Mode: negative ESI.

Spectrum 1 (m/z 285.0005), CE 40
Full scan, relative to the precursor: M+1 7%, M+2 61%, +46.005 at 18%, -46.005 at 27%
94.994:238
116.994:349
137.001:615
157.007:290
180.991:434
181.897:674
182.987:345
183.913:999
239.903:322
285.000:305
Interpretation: Ion formula C7H4F7O4-; adduct and structure open. Some main peaks are unassigned, so the spectrum may be mixed. Observed at 314 s.

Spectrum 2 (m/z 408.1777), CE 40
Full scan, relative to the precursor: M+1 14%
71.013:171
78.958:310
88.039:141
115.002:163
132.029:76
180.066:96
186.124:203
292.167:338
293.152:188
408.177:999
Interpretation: Tentatively Tyr-Leu-Asp, CC(C)CC(NC(=O)C(N)Cc1ccc(O)cc1)C(=O)NC(CC(=O)O)C(=O)O or a related isomer (C19H27N3O7, [M-H]-). (p = 0.51). Observed at 314 s.
Assigned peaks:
  71.013 = C3H3O2-
  88.039 = C3H6NO2-
  115.002 = C4H3O4-
  132.029 = C4H6NO4-
  180.066 = C9H10NO3-
  186.124 = C8H16N3O2-
  293.152 = C18H19N3O-•
  408.177 = C19H26N3O7- precursor

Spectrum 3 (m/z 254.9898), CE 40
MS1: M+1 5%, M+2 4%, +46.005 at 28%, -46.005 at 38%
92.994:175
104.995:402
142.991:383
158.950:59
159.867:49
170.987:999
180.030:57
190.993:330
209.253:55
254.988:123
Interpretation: Best ion formula, uncertain: C6H2F7O3-. (p = 0.89). Observed at 314 s.
Assigned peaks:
  92.994 = C3F3-
  104.995 = C4F3-
  142.991 = C4F5-
  190.993 = C5HF6O- loss of CHFO2
  254.988 = C6H2F7O3- precursor

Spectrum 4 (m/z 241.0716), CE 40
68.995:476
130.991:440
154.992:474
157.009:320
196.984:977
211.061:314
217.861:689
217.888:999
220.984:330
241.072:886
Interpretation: Best ion formula, uncertain: C11H13O6-. This ion alone may not settle the call. Some main peaks are unassigned, so the spectrum may be mixed. The spectrum may be mixed. Observed at 315 s.

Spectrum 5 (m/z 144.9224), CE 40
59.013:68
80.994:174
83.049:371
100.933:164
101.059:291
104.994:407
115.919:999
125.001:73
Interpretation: Probably not a sample metabolite as such: iron adduct ion, FeC2HO4-. (p = 0.87) The spectrum may be mixed. Observed at 315 s.

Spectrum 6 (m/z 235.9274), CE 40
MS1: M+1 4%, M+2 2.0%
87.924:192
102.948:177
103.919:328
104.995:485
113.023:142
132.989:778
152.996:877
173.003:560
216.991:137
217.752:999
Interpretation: No confident match or formula. Observed at 316 s.

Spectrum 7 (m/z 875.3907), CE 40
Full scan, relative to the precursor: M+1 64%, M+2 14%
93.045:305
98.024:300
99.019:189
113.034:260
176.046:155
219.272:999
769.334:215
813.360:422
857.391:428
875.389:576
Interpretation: No annotation. Observed at 316 s.

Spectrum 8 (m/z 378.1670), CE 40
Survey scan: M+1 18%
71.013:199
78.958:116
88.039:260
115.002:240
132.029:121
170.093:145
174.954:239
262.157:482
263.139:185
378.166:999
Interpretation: Best ion formula, uncertain: C18H24N3O6-. (p = 0.68). Observed at 316 s.
Candidates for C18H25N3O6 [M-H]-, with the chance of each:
  Phe-Val-Asp, CC(C)C(NC(=O)C(N)Cc1ccccc1)C(=O)NC(CC(=O)O)C(=O)O, p=0.12
  CCCC(NC(=O)C(N)Cc1ccccc1)C(=O)NC(CC(=O)O)C(=O)O (in silico), p=0.10
  Val-Phe-Asp, CC(C)C(N)C(=O)NC(Cc1ccccc1)C(=O)NC(CC(=O)O)C(=O)O, p=0.09
  not listed, p=0.69
Assigned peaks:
  71.013 = C3H3O2-
  88.039 = C3H6NO2-
  115.002 = C4H3O4-
  132.029 = C4H6NO4-
  170.093 = C7H12N3O2-
  263.139 = C14H19N2O3-
  378.166 = C18H24N3O6- precursor

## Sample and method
Source: Edwardsiella tarda
Acquired on: Agilent 6470A
This injection: time: 5 h; medium: M9 minimal medium; material: Bacterial cells; strain: ATCC 15947; treatment: control (no arginine); chromatography: Normal phase; Agilent ZORBAX Eclipse Plus C18 (100 x 2.1 mm, 3.5 µm)
Project: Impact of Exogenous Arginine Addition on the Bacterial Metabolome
